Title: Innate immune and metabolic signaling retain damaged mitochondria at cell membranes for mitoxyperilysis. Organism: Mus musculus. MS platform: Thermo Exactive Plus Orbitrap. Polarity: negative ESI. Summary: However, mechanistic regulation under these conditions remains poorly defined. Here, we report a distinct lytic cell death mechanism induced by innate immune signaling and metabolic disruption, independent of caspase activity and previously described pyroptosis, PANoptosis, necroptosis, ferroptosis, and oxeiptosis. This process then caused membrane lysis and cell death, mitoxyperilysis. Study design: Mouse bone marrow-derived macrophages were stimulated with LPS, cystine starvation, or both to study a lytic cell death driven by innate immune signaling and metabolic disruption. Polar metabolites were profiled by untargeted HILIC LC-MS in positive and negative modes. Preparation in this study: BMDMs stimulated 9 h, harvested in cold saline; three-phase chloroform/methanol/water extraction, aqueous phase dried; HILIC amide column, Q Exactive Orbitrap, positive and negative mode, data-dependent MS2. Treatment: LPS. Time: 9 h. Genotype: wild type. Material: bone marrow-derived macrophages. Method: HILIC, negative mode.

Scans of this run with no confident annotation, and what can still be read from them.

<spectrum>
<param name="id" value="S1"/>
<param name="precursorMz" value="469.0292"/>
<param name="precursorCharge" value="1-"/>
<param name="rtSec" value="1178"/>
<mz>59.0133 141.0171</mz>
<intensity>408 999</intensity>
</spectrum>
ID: Likely salt cluster ion: C12H18O12Na5-. Estimated probability 0.92.

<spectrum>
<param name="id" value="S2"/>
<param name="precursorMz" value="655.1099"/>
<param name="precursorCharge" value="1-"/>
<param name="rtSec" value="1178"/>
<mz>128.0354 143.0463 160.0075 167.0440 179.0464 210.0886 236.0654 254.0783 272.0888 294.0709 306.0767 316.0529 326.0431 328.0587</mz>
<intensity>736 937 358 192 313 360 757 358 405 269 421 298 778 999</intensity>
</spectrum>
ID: Small ions: 143.0463 C5H7N2O3-, 128.0354 C5H6NO3-.

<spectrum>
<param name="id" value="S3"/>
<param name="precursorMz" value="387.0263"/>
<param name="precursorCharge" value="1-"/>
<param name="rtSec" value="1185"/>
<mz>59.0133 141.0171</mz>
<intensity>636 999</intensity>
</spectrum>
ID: Likely salt cluster ion: C10H15O10Na4-. Estimated probability 0.95.

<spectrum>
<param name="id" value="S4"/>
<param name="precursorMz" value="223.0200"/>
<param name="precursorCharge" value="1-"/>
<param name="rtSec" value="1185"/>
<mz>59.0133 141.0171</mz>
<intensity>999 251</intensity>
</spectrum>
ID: Likely salt cluster ion: C6H9O6Na2-. Estimated probability 0.97.

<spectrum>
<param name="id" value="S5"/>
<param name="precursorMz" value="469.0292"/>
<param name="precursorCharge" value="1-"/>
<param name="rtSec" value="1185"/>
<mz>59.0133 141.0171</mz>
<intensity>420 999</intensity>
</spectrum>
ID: Likely salt cluster ion: C12H18O12Na5-. Estimated probability 0.92.

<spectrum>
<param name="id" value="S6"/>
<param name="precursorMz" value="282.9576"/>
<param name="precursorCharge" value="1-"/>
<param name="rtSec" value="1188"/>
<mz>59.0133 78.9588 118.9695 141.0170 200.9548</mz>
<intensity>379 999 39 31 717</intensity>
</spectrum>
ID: Likely inorganic or metal-containing ion. Estimated probability 0.80.

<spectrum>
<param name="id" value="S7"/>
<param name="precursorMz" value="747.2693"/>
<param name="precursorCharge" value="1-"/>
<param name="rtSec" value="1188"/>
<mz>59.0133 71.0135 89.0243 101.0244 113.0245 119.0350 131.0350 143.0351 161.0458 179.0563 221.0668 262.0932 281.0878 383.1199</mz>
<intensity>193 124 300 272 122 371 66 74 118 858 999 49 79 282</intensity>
<annotation>"C2H3O2-" "C3H3O2-" "C3H5O3-" "C4H5O3-" "C5H5O3-" "C4H7O4-" "C5H7O4-" "C6H7O4-" "C6H9O5-" "C6H11O6-" "C8H13O7-" "C10H16NO7-" "C10H17O9-" ""</annotation>
</spectrum>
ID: Best ion formula, uncertain: C28H47N2O21-. Estimated probability 0.62.
Possible structures for C28H48N2O21 [M-H]- (probability): Glycan Man2a, CC(=O)NC1C(O)OC(CO)C(OC2OC(CO)C(OC3OC(COC4OC(CO)C(O)C(O)C4O)C(O)C(O)C3O)C(O)C2NC(C)=O)C1O (13%); CC(=O)NC1C(O)OC(COC2OC(CO)C(OC3OC(COC4OC(CO)C(O)C(O)C4O)C(O)C(O)C3O)C(O)C2NC(C)=O)C(O)C1O (in silico) (6%); CC(=O)NC1C(O)OC(CO)C(OC2OC(CO)C(OC3OC(CO)C(OC4OC(CO)C(O)C(O)C4O)C(O)C3O)C(O)C2NC(C)=O)C1O (5%); other (76%)

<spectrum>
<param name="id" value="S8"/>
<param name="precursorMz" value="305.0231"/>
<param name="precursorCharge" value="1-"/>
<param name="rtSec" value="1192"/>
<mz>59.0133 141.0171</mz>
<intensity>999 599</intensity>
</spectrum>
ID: Likely salt cluster ion: C8H12O8Na3-. Estimated probability 0.97.

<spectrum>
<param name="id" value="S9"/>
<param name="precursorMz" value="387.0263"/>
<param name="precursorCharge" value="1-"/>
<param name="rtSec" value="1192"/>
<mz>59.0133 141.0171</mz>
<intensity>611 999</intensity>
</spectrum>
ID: Likely salt cluster ion: C10H15O10Na4-. Estimated probability 0.95.

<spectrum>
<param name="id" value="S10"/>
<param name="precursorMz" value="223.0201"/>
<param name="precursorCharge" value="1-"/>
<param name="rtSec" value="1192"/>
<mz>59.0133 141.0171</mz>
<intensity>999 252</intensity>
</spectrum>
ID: Likely salt cluster ion: C6H9O6Na2-. Estimated probability 0.97.

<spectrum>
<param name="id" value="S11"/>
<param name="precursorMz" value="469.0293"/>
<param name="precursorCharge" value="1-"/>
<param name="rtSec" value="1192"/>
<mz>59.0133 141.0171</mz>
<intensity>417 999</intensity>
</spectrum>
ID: Likely salt cluster ion: C12H18O12Na5-. Estimated probability 0.67.

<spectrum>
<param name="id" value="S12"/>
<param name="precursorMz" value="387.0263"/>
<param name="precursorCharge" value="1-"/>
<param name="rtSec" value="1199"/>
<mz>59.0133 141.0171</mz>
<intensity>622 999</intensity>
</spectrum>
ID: Likely salt cluster ion: C10H15O10Na4-. Estimated probability 0.95.

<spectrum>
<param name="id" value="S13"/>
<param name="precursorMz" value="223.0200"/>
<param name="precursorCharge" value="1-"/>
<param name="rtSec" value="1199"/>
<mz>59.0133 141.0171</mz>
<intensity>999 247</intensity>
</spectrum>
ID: Likely salt cluster ion: C6H9O6Na2-. Estimated probability 0.97.

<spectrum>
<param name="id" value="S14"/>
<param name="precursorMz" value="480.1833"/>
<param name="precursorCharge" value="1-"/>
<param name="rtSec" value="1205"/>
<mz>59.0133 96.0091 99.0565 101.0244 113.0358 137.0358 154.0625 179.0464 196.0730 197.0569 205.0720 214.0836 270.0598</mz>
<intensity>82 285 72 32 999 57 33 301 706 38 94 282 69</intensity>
<annotation>"C2H3O2-" "C4H2NO2-" "C4H7N2O-" "" "C4H5N2O2-" "C6H5N2O2-" "" "C8H7N2O3-" "C8H10N3O3-" "" "C8H13O6-" "C8H12N3O4-" ""</annotation>
</spectrum>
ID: Tentatively CC(=O)NC1C(NC(=O)CC(N)C(=O)O)OC(COC2OC(C)C(O)C(O)C2O)C(O)C1O or a related isomer (C18H31N3O12, [M-H]-). Likely class: Fatty Acyls. Estimated probability 0.55.
Possible structures for C18H31N3O12 [M-H]- (probability): CC(=O)NC1C(NC(=O)CC(N)C(=O)O)OC(COC2OC(C)C(O)C(O)C2O)C(O)C1O (55%); other (45%)

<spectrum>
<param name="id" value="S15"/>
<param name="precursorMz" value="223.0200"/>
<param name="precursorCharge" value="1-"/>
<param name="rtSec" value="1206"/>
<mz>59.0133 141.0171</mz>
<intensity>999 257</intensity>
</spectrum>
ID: Likely salt cluster ion: C6H9O6Na2-. Estimated probability 0.97.
